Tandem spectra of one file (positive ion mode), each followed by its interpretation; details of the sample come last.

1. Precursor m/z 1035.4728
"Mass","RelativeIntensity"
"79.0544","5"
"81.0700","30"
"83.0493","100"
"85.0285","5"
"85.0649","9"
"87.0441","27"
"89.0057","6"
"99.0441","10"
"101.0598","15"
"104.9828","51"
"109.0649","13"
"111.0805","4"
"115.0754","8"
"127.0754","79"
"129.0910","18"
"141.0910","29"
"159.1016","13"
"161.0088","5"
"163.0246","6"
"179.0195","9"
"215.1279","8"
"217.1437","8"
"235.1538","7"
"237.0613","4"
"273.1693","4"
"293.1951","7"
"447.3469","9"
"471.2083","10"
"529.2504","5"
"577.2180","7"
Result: By mass alone: 159.1016 C8H15O3+, 141.0910 C8H13O2+, 129.0910 C7H13O2+, 127.0754 C7H11O2+, 115.0754 C6H11O2+, 109.0649 C7H9O+, 101.0598 C5H9O2+, 99.0441 C5H7O2+, 87.0441 C4H7O2+, 85.0649 C5H9O+, 83.0493 C5H7O+, 81.0700 C6H9+, 79.0544 C6H7+. Observed at 8.0 min.

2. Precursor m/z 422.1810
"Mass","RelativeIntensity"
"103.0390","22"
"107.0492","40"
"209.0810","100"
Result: By mass alone: 107.0492 C7H7O+, 103.0390 C4H7O3+. Observed at 8.0 min.

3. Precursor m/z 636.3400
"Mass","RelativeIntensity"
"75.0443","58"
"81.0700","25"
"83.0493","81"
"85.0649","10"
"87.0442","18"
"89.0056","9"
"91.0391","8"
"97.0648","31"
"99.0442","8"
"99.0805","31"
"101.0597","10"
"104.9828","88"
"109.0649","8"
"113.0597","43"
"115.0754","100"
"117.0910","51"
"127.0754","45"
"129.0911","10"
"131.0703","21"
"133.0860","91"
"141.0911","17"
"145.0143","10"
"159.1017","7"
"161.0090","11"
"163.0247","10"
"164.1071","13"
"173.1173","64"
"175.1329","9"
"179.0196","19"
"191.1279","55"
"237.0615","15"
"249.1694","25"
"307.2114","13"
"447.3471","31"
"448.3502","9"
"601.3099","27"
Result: By mass alone: 164.1071 C10H14NO+, 159.1017 C8H15O3+, 141.0911 C8H13O2+, 133.0860 C6H13O3+, 129.0911 C7H13O2+, 127.0754 C7H11O2+, 117.0910 C6H13O2+, 115.0754 C6H11O2+, 113.0597 C6H9O2+, 109.0649 C7H9O+, 101.0597 C5H9O2+, 99.0805 C6H11O+, 99.0442 C5H7O2+, 97.0648 C6H9O+, 91.0391 C3H7O3+, 87.0442 C4H7O2+, 85.0649 C5H9O+, 83.0493 C5H7O+, 81.0700 C6H9+, 75.0443 C3H7O2+. Often a marker: 133.0860 (polyethylene glycol unit); isomers are possible. Observed at 8.0 min.

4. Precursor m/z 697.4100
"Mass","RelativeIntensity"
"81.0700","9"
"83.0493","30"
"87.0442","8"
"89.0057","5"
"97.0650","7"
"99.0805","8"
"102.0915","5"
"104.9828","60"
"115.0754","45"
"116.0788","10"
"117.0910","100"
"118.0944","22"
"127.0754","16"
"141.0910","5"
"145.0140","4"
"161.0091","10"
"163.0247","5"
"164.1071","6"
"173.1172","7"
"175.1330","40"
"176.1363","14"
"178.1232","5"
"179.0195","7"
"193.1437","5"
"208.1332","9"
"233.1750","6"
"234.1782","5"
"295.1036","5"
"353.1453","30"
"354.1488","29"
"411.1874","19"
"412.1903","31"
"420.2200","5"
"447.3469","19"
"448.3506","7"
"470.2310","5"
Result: By mass alone: 164.1071 C10H14NO+, 141.0910 C8H13O2+, 127.0754 C7H11O2+, 117.0910 C6H13O2+, 115.0754 C6H11O2+, 99.0805 C6H11O+, 97.0650 C6H9O+, 87.0442 C4H7O2+, 83.0493 C5H7O+, 81.0700 C6H9+. Observed at 8.2 min.

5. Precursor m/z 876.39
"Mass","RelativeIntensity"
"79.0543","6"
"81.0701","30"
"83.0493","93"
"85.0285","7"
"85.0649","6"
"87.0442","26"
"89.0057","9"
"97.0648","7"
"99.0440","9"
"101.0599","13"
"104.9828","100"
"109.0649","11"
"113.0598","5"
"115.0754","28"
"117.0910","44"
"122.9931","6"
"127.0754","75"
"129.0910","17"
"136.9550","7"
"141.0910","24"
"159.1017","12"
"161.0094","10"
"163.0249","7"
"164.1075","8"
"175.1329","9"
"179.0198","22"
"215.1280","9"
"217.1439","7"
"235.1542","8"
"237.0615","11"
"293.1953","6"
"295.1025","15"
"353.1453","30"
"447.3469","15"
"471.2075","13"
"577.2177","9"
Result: By mass alone: 164.1075 C10H14NO+, 159.1017 C8H15O3+, 141.0910 C8H13O2+, 129.0910 C7H13O2+, 127.0754 C7H11O2+, 117.0910 C6H13O2+, 115.0754 C6H11O2+, 113.0598 C6H9O2+, 109.0649 C7H9O+, 101.0599 C5H9O2+, 99.0440 C5H7O2+, 97.0648 C6H9O+, 87.0442 C4H7O2+, 85.0649 C5H9O+, 85.0285 C4H5O2+, 83.0493 C5H7O+, 81.0701 C6H9+, 79.0543 C6H7+. Observed at 8.2 min.

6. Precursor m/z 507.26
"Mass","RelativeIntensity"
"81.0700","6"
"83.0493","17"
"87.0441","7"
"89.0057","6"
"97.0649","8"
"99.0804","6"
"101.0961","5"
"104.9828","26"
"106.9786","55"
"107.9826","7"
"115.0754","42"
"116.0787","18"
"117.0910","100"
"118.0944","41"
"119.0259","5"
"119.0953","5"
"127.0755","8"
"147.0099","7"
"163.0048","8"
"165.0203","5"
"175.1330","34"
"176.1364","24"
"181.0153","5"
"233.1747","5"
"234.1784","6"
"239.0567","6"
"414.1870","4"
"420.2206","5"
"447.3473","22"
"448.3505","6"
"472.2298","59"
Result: By mass alone: 127.0755 C7H11O2+, 117.0910 C6H13O2+, 115.0754 C6H11O2+, 99.0804 C6H11O+, 97.0649 C6H9O+, 87.0441 C4H7O2+, 83.0493 C5H7O+, 81.0700 C6H9+. Observed at 8.2 min.

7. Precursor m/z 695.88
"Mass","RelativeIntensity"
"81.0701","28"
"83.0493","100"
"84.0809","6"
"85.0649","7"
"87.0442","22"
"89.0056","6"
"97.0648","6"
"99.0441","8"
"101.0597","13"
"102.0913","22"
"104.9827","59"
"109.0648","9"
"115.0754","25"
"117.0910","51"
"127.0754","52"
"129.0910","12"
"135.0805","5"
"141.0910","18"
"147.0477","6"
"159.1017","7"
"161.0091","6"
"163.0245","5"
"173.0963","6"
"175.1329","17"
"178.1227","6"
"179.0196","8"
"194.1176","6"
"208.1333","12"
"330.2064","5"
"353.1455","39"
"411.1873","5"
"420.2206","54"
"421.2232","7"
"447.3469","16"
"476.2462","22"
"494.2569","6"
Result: By mass alone: 159.1017 C8H15O3+, 141.0910 C8H13O2+, 135.0805 C9H11O+, 129.0910 C7H13O2+, 127.0754 C7H11O2+, 117.0910 C6H13O2+, 115.0754 C6H11O2+, 109.0648 C7H9O+, 102.0913 C5H12NO+, 101.0597 C5H9O2+, 99.0441 C5H7O2+, 87.0442 C4H7O2+, 85.0649 C5H9O+, 84.0809 C5H10N+, 83.0493 C5H7O+, 81.0701 C6H9+. Observed at 8.3 min.

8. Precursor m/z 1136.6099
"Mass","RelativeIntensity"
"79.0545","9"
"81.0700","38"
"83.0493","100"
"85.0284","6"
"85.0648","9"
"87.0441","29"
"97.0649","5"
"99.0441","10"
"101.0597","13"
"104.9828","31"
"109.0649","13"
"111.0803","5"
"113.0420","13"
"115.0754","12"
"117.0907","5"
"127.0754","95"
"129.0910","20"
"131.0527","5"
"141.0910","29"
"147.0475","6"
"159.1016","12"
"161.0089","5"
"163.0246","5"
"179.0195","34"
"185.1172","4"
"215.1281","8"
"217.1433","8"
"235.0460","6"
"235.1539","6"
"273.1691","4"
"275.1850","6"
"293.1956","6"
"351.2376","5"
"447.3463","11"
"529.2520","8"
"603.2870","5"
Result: By mass alone: 129.0910 C7H13O2+, 127.0754 C7H11O2+, 115.0754 C6H11O2+, 109.0649 C7H9O+, 101.0597 C5H9O2+, 99.0441 C5H7O2+, 97.0649 C6H9O+, 87.0441 C4H7O2+, 85.0648 C5H9O+, 85.0284 C4H5O2+, 83.0493 C5H7O+, 81.0700 C6H9+, 79.0545 C6H7+. Observed at 8.3 min.

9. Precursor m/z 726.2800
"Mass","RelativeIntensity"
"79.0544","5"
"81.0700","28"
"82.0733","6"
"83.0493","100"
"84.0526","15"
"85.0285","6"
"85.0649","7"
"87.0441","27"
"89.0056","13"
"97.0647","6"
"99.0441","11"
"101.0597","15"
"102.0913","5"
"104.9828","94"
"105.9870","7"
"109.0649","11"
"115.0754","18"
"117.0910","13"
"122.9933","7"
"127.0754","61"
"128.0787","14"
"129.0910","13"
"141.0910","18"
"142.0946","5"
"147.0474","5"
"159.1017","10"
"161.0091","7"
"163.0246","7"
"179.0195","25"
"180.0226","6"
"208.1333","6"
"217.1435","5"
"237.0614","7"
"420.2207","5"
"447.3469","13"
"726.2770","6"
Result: By mass alone: 159.1017 C8H15O3+, 141.0910 C8H13O2+, 127.0754 C7H11O2+, 117.0910 C6H13O2+, 115.0754 C6H11O2+, 109.0649 C7H9O+, 101.0597 C5H9O2+, 99.0441 C5H7O2+, 87.0441 C4H7O2+, 85.0649 C5H9O+, 85.0285 C4H5O2+, 83.0493 C5H7O+, 81.0700 C6H9+, 79.0544 C6H7+. Observed at 8.4 min.

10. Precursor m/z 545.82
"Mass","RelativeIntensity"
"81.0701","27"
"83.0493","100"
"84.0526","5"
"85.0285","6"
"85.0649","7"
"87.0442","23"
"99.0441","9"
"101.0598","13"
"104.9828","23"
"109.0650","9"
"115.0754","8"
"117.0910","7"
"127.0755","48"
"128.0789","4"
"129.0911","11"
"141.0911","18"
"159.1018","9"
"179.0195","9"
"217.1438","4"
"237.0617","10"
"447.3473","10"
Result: By mass alone: 159.1018 C8H15O3+, 141.0911 C8H13O2+, 129.0911 C7H13O2+, 127.0755 C7H11O2+, 117.0910 C6H13O2+, 115.0754 C6H11O2+, 109.0650 C7H9O+, 101.0598 C5H9O2+, 99.0441 C5H7O2+, 87.0442 C4H7O2+, 85.0649 C5H9O+, 85.0285 C4H5O2+, 83.0493 C5H7O+, 81.0701 C6H9+. Observed at 8.5 min.

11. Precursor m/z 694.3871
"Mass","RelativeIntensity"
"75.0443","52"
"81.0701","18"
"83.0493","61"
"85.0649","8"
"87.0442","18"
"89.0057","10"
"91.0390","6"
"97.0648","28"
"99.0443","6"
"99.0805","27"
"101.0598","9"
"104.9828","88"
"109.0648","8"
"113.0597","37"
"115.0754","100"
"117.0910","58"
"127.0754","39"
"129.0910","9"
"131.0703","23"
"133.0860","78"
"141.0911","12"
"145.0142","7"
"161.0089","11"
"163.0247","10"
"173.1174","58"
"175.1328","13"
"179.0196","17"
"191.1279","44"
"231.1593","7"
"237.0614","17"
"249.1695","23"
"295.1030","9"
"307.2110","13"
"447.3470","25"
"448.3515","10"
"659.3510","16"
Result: By mass alone: 173.1174 C9H17O3+, 141.0911 C8H13O2+, 133.0860 C6H13O3+, 131.0703 C6H11O3+, 129.0910 C7H13O2+, 127.0754 C7H11O2+, 117.0910 C6H13O2+, 115.0754 C6H11O2+, 113.0597 C6H9O2+, 109.0648 C7H9O+, 101.0598 C5H9O2+, 99.0805 C6H11O+, 99.0443 C5H7O2+, 97.0648 C6H9O+, 91.0390 C3H7O3+, 87.0442 C4H7O2+, 85.0649 C5H9O+, 83.0493 C5H7O+, 81.0701 C6H9+, 75.0443 C3H7O2+. Often a marker: 133.0860 (polyethylene glycol unit); isomers are possible. Observed at 8.5 min.

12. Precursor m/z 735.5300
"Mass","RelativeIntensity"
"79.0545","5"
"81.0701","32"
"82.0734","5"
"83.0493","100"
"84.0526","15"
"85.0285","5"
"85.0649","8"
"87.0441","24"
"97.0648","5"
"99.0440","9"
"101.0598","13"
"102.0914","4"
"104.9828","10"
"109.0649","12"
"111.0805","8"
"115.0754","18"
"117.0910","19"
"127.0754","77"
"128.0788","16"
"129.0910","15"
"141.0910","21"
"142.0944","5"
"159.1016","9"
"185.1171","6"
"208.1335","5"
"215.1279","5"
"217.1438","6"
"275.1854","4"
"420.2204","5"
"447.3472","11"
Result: By mass alone: 159.1016 C8H15O3+, 141.0910 C8H13O2+, 129.0910 C7H13O2+, 127.0754 C7H11O2+, 117.0910 C6H13O2+, 115.0754 C6H11O2+, 111.0805 C7H11O+, 109.0649 C7H9O+, 101.0598 C5H9O2+, 99.0440 C5H7O2+, 87.0441 C4H7O2+, 85.0649 C5H9O+, 85.0285 C4H5O2+, 83.0493 C5H7O+, 81.0701 C6H9+. Observed at 8.5 min.

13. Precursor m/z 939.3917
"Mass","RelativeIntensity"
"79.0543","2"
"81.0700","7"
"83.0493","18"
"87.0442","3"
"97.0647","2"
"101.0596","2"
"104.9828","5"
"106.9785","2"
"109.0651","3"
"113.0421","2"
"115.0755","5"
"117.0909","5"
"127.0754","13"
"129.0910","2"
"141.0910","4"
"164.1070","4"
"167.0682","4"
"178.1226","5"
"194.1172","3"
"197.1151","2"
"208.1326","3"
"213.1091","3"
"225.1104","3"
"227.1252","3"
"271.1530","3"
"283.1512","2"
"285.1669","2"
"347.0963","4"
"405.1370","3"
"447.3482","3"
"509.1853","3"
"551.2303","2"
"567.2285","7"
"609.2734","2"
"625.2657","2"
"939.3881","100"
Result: By mass alone: 164.1070 C10H14NO+, 141.0910 C8H13O2+, 129.0910 C7H13O2+, 127.0754 C7H11O2+, 115.0755 C6H11O2+, 109.0651 C7H9O+, 87.0442 C4H7O2+, 83.0493 C5H7O+, 81.0700 C6H9+, 79.0543 C6H7+. Observed at 8.6 min.

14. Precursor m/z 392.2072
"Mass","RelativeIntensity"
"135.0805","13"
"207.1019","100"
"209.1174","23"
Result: By mass alone: 135.0805 C9H11O+. Observed at 8.7 min.

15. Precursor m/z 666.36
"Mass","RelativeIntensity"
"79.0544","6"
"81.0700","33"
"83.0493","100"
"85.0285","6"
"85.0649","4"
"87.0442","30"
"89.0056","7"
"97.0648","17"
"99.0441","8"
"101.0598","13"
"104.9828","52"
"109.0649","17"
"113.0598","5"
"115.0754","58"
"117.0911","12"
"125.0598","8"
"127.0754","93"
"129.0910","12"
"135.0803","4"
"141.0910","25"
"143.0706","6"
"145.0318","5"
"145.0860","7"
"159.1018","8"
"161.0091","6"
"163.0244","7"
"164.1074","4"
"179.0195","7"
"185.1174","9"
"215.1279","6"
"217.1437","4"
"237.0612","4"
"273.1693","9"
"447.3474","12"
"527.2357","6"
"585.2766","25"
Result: By mass alone: 159.1018 C8H15O3+, 145.0860 C7H13O3+, 143.0706 C7H11O3+, 141.0910 C8H13O2+, 129.0910 C7H13O2+, 127.0754 C7H11O2+, 125.0598 C7H9O2+, 117.0911 C6H13O2+, 115.0754 C6H11O2+, 113.0598 C6H9O2+, 109.0649 C7H9O+, 101.0598 C5H9O2+, 99.0441 C5H7O2+, 97.0648 C6H9O+, 87.0442 C4H7O2+, 85.0285 C4H5O2+, 83.0493 C5H7O+, 81.0700 C6H9+, 79.0544 C6H7+. Observed at 8.7 min.

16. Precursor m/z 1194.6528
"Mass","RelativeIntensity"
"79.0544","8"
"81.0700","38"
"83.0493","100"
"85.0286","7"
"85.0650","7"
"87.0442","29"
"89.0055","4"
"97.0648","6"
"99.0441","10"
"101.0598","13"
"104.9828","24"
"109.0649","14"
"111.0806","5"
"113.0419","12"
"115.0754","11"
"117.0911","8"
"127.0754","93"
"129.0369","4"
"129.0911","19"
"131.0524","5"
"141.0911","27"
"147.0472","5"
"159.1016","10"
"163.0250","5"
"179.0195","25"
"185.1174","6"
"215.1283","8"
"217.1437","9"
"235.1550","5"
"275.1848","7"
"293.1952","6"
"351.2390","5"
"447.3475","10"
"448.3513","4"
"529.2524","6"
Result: By mass alone: 159.1016 C8H15O3+, 141.0911 C8H13O2+, 129.0911 C7H13O2+, 127.0754 C7H11O2+, 117.0911 C6H13O2+, 115.0754 C6H11O2+, 111.0806 C7H11O+, 109.0649 C7H9O+, 101.0598 C5H9O2+, 99.0441 C5H7O2+, 97.0648 C6H9O+, 87.0442 C4H7O2+, 85.0650 C5H9O+, 85.0286 C4H5O2+, 83.0493 C5H7O+, 81.0700 C6H9+, 79.0544 C6H7+. Observed at 8.8 min.

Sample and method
Source given for the study: environmental samples
Mass spectrometer: Q Exactive
Preparation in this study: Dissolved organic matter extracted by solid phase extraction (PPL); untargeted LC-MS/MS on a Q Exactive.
Extract: solid phase extraction PPL
Setting: coral reef incubation experiment
Material: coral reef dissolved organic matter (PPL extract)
Dataset: Coral reef DOM - REACTOME Hawaii 2017
Accession: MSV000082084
